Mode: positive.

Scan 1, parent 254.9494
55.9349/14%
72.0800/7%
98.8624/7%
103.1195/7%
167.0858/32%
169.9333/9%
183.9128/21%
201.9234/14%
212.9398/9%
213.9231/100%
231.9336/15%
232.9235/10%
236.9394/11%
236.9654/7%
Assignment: Reads as iron adduct ion (FeC4H9NO6S+). (p = 0.74). Retention 15 s.

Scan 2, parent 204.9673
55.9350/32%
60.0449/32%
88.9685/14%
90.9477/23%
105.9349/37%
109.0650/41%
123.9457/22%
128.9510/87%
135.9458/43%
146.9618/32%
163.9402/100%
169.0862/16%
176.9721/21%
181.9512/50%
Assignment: Reads as inorganic or metal-containing ion. (p = 0.80). Retention 100 s.

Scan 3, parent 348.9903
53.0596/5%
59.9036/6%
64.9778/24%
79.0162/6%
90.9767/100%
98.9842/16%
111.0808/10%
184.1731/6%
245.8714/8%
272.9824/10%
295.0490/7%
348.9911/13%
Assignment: Reads as inorganic or metal-containing ion. (p = 0.80). Retention 275 s.

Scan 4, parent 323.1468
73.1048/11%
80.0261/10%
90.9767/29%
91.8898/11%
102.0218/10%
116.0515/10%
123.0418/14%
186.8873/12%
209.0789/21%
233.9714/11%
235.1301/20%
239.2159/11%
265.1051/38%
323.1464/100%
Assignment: Ion formula probably C15H24NaO6+. Retention 395 s.

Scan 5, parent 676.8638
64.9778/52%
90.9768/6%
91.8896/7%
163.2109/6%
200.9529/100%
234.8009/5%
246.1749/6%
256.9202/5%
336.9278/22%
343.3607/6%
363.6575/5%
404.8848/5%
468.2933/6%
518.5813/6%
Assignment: Reads as inorganic or metal-containing ion. (p = 0.80). Retention 431 s.

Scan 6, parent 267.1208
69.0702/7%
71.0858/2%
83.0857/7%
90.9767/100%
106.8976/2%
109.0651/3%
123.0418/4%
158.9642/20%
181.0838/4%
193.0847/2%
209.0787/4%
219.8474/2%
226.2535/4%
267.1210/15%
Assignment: Ion formula probably C12H20NaO5+. This spectrum alone may not be enough to confirm it. Much of the strong signal is not assigned to this ion. Retention 433 s.

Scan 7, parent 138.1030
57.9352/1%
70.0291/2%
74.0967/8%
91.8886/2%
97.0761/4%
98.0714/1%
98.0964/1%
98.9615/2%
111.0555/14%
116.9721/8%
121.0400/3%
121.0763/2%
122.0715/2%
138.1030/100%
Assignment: Ion formula probably C7H12N3+. Retention 496 s.

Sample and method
Mass spectrometer: Q Exactive
Study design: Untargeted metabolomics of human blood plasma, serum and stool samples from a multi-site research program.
This injection: run type: blank
Dataset: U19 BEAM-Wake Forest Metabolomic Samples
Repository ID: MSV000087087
